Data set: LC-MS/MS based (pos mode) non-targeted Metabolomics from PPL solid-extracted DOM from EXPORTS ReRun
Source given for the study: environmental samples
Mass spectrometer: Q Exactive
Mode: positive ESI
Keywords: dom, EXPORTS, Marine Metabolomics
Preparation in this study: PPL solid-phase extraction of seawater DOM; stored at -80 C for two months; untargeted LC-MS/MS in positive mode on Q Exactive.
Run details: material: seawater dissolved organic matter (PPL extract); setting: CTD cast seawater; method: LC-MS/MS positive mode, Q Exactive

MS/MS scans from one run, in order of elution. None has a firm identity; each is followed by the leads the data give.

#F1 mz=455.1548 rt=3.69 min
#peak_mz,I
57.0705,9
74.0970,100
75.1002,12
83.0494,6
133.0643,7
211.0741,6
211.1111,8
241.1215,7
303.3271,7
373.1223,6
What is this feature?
Fragments with one fitting formula: 83.0494 C5H7O+, 74.0970 C4H12N+.

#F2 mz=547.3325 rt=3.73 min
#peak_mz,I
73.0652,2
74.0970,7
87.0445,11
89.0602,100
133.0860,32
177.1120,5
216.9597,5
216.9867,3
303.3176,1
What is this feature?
Likely dodecaethylene glycol, OCCOCCOCCOCCOCCOCCOCCOCCOCCOCCOCCOCCO (C24H50O13, [M+H]+). Likely class: Organooxygen compounds. Estimated probability 0.83.
Peaks:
  87.0445 = C4H7O2+
  89.0602 = C4H9O2+
  133.0860 = C6H13O3+
  177.1120 = C8H17O4+
Chance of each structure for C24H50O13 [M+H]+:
  dodecaethylene glycol, OCCOCCOCCOCCOCCOCCOCCOCCOCCOCCOCCOCCO 83%
  something else 17%

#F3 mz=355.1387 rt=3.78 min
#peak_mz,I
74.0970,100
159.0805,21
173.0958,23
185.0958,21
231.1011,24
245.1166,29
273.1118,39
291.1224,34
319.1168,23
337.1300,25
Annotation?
C17H23O8+; most likely C17H22O8 as [M+H]+. No structure assigned. Estimated probability 0.94.
Peaks:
  159.0805 = C11H11O+
  173.0958 = C12H13O+
  185.0958 = C13H13O+
  337.1300 = C17H21O7+ (H2O lost)

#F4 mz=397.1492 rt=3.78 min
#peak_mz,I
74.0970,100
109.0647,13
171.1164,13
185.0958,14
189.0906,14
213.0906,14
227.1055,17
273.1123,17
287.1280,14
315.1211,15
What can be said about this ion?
C19H25O9+; most likely C19H24O9 as [M+H]+. No structure assigned.

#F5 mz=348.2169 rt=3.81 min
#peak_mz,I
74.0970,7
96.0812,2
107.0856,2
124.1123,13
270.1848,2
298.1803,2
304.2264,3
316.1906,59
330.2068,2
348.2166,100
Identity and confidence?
C20H30NO4+; most likely C20H29NO4 as [M+H]+. No structure assigned. Estimated probability 0.86.
Peaks:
  74.0970 = C4H12N+
  107.0856 = C8H11+
  124.1123 = C8H14N+
  316.1906 = C19H26NO3+ (CH4O lost)
  348.2166 = C20H30NO4+ (precursor)

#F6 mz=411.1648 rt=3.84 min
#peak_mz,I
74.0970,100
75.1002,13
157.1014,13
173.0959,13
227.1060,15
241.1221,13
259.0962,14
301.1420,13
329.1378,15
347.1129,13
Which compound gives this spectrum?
C20H27O9+; most likely C20H26O9 as [M+H]+. No structure assigned.

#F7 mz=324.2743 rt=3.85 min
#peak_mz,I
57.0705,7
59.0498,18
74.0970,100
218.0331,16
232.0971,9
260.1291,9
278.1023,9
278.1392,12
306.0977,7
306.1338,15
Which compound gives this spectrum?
Best ion formula, uncertain: C16H38NO5+. Estimated probability 0.57.
Peaks:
  57.0705 = C4H9+
  59.0498 = C3H7O+

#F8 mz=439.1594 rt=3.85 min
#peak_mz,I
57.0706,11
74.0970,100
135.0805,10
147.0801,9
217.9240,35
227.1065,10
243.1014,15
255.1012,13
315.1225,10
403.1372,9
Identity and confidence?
Best ion formula, uncertain: C21H27O10+. This scan alone may not settle the call. Some main peaks are unassigned, so the spectrum may be mixed.

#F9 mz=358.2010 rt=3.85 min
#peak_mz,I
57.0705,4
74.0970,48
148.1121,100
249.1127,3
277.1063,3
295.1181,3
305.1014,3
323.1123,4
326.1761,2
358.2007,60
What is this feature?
Best ion formula, uncertain: C21H28NO4+. Estimated probability 0.87.
Peaks:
  57.0705 = C4H9+
  74.0970 = C4H12N+
  148.1121 = C10H14N+
  358.2007 = C21H28NO4+ (precursor)

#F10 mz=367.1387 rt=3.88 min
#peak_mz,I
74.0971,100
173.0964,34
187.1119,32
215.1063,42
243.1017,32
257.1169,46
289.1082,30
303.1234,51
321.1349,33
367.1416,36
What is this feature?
C18H23O8+; most likely C18H22O8 as [M+H]+. No structure assigned. Estimated probability 0.93.
Peaks:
  173.0964 = C12H13O+
  187.1119 = C13H15O+
  215.1063 = C14H15O2+
  243.1017 = C15H15O3+
  289.1082 = C16H17O5+ (C2H6O3 lost)
  303.1234 = C17H19O5+ (CH2O2 + H2O lost)
  321.1349 = C17H21O6+ (CH2O2 lost)
  367.1416 = C18H23O8+ (precursor)

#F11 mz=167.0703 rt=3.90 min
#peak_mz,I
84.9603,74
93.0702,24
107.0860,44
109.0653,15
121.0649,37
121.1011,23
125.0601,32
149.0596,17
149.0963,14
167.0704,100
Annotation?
Composition C9H11O3+; not identified further. Estimated probability 1.00.
Peaks:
  93.0702 = C7H9+ (C2H2O3 lost)
  109.0653 = C7H9O+ (C2H2O2 lost)
  121.0649 = C8H9O+ (CH2O2 lost)
  125.0601 = C7H9O2+ (C2H2O lost)
  149.0596 = C9H9O2+ (H2O lost)
  167.0704 = C9H11O3+ (precursor)

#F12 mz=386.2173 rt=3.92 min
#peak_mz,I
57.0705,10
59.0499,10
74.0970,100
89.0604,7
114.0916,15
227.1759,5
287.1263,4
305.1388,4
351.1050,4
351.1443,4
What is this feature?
Best ion formula, uncertain: C19H32NO7+. This ion alone may not settle the call. Estimated probability 0.77.
Peaks:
  57.0705 = C4H9+
  59.0499 = C3H7O+
  74.0970 = C4H12N+
  89.0604 = C4H9O2+
  114.0916 = C6H12NO+

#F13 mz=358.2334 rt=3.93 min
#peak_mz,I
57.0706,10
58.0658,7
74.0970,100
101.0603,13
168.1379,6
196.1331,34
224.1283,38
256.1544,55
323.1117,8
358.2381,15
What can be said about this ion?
Best ion formula, uncertain: C17H32N3O5+. This ion alone may not settle the call. Estimated probability 0.74.
Peaks:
  57.0706 = C4H9+
  58.0658 = C3H8N+
  74.0970 = C4H12N+
  101.0603 = C5H9O2+
  168.1379 = C10H18NO+
  196.1331 = C11H18NO2+
  224.1283 = C12H18NO3+
  256.1544 = C13H22NO4+
  358.2381 = C17H32N3O5+ (precursor)

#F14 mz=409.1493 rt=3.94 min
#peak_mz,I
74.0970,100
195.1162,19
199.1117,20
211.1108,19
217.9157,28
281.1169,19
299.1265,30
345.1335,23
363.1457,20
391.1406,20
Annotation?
Mass differences fit H2O to 391.1406, CH2O2 to 363.1457, CH2O2 + H2O to 345.1335. Fragments with one fitting formula: 74.0970 C4H12N+.

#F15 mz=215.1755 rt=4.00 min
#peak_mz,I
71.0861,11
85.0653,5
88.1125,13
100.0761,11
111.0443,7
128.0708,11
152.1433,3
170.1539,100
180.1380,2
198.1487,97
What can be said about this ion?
[M+H]+ of C11H22N2O2; best candidate, uncertain: N'-pentylhexanediamide, CCCCCNC(=O)CCCCC(N)=O. Likely class: Fatty Acyls. Estimated probability 0.51.
Peaks:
  71.0861 = C5H11+
  85.0653 = C5H9O+
  88.1125 = C5H14N+
  100.0761 = C5H10NO+
  111.0443 = C6H7O2+
  128.0708 = C6H10NO2+ (C5H13N lost)
  170.1539 = C10H20NO+ (CH3NO lost)
  198.1487 = C11H20NO2+ (NH3 lost)
Chance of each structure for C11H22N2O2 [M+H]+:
  N'-pentylhexanediamide, CCCCCNC(=O)CCCCC(N)=O 51%
  N'-(3-methylbutyl)hexanediamide, CC(C)CCNC(=O)CCCCC(N)=O 9%
  something else 40%
